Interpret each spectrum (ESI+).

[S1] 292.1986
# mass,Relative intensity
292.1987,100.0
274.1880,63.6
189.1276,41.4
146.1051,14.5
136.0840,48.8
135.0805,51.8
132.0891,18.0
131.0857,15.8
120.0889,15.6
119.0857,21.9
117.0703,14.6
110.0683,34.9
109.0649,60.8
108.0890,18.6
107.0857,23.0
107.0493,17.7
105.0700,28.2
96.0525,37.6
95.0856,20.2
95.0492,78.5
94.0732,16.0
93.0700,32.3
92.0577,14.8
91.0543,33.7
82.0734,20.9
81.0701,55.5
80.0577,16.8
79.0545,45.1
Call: The ion is C18H27O3+. What was isolated is the M+1 isotope of that ion. Estimated probability 0.96. Observed at 675 s.

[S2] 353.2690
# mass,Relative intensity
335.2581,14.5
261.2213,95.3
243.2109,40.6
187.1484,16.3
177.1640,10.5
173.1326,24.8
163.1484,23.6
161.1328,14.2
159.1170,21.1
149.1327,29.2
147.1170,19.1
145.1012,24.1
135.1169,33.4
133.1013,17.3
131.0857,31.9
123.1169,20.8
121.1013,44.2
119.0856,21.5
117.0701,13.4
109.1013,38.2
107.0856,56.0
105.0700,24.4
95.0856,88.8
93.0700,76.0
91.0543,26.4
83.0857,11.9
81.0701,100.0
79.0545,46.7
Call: Tentatively the lipid MG 18:3 (C21H36O4, [M+H]+). Estimated probability 0.57. Observed at 694 s.
Peaks: 79.0545 C6H7+; 81.0701 C6H9+; 83.0857 C6H11+; 91.0543 C7H7+; 93.0700 C7H9+; 95.0856 C7H11+; 105.0700 C8H9+; 107.0856 C8H11+; 109.1013 C8H13+; 117.0701 C9H9+; 119.0856 C9H11+; 123.1169 C9H15+; 131.0857 C10H11+; 133.1013 C10H13+; 135.1169 C10H15+; 145.1012 C11H13+; 147.1170 C11H15+; 149.1327 C11H17+; 159.1170 C12H15+; 161.1328 C12H17+; 163.1484 C12H19+; 173.1326 C13H17+; 177.1640 C13H21+; 187.1484 C14H19+; 243.2109 C18H27+; 261.2213 C18H29O+ (loss of C3H8O3); 335.2581 C21H35O3+ (loss of H2O)

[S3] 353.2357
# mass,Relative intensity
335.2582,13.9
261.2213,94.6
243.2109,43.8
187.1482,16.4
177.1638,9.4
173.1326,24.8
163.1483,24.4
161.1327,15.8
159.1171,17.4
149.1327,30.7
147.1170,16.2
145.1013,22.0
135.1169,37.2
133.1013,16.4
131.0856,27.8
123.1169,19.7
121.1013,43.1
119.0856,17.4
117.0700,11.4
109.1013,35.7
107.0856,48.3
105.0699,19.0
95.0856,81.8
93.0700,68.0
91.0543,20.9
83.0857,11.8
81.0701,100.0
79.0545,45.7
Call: Small ions: 173.1326 C13H17+, 163.1483 C12H19+, 161.1327 C12H17+, 159.1171 C12H15+, 149.1327 C11H17+, 147.1170 C11H15+, 145.1013 C11H13+, 135.1169 C10H15+, 133.1013 C10H13+, 131.0856 C10H11+, 123.1169 C9H15+, 119.0856 C9H11+, 117.0700 C9H9+, 109.1013 C8H13+, 107.0856 C8H11+, 105.0699 C8H9+, 95.0856 C7H11+, 93.0700 C7H9+, 91.0543 C7H7+, 83.0857 C6H11+, 81.0701 C6H9+, 79.0545 C6H7+. Observed at 694 s.

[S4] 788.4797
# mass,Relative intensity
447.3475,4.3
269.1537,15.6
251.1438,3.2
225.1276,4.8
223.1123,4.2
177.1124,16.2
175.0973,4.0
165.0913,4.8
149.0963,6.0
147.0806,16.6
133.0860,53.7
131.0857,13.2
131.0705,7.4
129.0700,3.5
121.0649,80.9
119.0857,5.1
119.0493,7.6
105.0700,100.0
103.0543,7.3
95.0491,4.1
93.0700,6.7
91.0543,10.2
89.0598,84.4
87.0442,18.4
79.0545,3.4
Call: Ion C40H70NO14+, likely [M+NH4]+ of C40H66O14; structure open. Estimated probability 0.80. Observed at 668 s.
Peaks: 87.0442 C4H7O2+; 89.0598 C4H9O2+; 91.0543 C7H7+; 93.0700 C7H9+; 95.0491 C6H7O+; 103.0543 C8H7+; 105.0700 C8H9+; 119.0493 C8H7O+; 119.0857 C9H11+; 121.0649 C8H9O+; 131.0705 C6H11O3+; 131.0857 C10H11+; 133.0860 C6H13O3+; 147.0806 C10H11O+; 149.0963 C10H13O+; 165.0913 C10H13O2+; 175.0973 C8H15O4+; 177.1124 C8H17O4+; 223.1123 C16H15O+; 225.1276 C16H17O+; 269.1537 C18H21O2+; 447.3475 C28H47O4+

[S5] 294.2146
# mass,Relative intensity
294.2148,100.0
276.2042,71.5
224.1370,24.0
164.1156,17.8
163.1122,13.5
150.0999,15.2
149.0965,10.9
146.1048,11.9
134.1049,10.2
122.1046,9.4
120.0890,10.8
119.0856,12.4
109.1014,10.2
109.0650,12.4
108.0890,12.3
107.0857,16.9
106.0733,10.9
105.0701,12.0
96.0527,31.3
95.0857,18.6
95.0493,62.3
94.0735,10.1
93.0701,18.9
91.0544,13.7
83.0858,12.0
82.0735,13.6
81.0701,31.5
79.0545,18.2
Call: The ion is C18H29O3+. What was isolated is the M+1 isotope of that ion. Estimated probability 0.98. Observed at 687 s.

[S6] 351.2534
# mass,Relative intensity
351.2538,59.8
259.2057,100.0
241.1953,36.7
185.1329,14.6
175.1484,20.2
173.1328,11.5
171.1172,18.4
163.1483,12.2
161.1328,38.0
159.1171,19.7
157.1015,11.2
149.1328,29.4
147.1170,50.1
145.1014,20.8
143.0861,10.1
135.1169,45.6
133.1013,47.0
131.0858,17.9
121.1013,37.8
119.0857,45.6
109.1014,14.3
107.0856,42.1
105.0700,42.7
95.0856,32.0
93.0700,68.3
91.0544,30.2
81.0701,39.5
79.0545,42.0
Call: Ion C21H35O4+, likely [M+H]+ of C21H34O4; structure open. Estimated probability 0.93. Observed at 675 s.
Peaks: 79.0545 C6H7+; 81.0701 C6H9+; 91.0544 C7H7+; 93.0700 C7H9+; 95.0856 C7H11+; 105.0700 C8H9+; 107.0856 C8H11+; 109.1014 C8H13+; 119.0857 C9H11+; 131.0858 C10H11+; 133.1013 C10H13+; 135.1169 C10H15+; 143.0861 C11H11+; 145.1014 C11H13+; 147.1170 C11H15+; 149.1328 C11H17+; 157.1015 C12H13+; 159.1171 C12H15+; 161.1328 C12H17+; 163.1483 C12H19+; 171.1172 C13H15+; 173.1328 C13H17+; 175.1484 C13H19+; 185.1329 C14H17+; 241.1953 C18H25+; 259.2057 C18H27O+ (loss of C3H8O3); 351.2538 C21H35O4+ precursor

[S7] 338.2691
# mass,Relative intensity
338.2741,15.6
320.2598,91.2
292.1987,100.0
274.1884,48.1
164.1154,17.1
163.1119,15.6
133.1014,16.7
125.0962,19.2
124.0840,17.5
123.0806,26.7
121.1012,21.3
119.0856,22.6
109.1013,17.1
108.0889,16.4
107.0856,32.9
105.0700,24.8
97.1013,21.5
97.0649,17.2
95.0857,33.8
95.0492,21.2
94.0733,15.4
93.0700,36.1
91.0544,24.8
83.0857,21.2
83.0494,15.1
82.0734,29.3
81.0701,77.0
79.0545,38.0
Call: The ion is C20H36NO3+. Estimated probability 0.99. Observed at 689 s.
Peaks: 79.0545 C6H7+; 81.0701 C6H9+; 83.0494 C5H7O+; 83.0857 C6H11+; 91.0544 C7H7+; 93.0700 C7H9+; 95.0492 C6H7O+; 95.0857 C7H11+; 97.0649 C6H9O+; 97.1013 C7H13+; 105.0700 C8H9+; 107.0856 C8H11+; 109.1013 C8H13+; 119.0856 C9H11+; 123.0806 C8H11O+; 125.0962 C8H13O+; 133.1014 C10H13+; 163.1119 C11H15O+; 320.2598 C20H34NO2+ (loss of H2O)

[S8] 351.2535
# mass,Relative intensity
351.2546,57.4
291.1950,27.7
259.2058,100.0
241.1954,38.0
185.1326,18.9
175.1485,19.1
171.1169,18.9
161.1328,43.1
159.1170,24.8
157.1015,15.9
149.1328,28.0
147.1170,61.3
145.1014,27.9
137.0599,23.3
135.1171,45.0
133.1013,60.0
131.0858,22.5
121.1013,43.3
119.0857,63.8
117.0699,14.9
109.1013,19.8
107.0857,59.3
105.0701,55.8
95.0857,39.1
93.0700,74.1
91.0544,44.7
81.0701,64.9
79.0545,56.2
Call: Ion C21H35O4+, likely [M+H]+ of C21H34O4; structure open. Estimated probability 0.92. Observed at 684 s.
Peaks: 79.0545 C6H7+; 81.0701 C6H9+; 91.0544 C7H7+; 93.0700 C7H9+; 95.0857 C7H11+; 105.0701 C8H9+; 107.0857 C8H11+; 109.1013 C8H13+; 117.0699 C9H9+; 119.0857 C9H11+; 131.0858 C10H11+; 133.1013 C10H13+; 135.1171 C10H15+; 137.0599 C8H9O2+; 145.1014 C11H13+; 147.1170 C11H15+; 149.1328 C11H17+; 157.1015 C12H13+; 159.1170 C12H15+; 161.1328 C12H17+; 171.1169 C13H15+; 175.1485 C13H19+; 185.1326 C14H17+; 241.1954 C18H25+; 259.2058 C18H27O+ (loss of C3H8O3); 291.1950 C18H27O3+ (loss of C3H8O); 351.2546 C21H35O4+ precursor

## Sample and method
Organism listed for the study: Solanum lycopersicum
Instrument: Q Exactive
Extract: methanol-water (1:1)
Method: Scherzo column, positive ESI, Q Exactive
Title: Tomato Endophyte Positive Mode
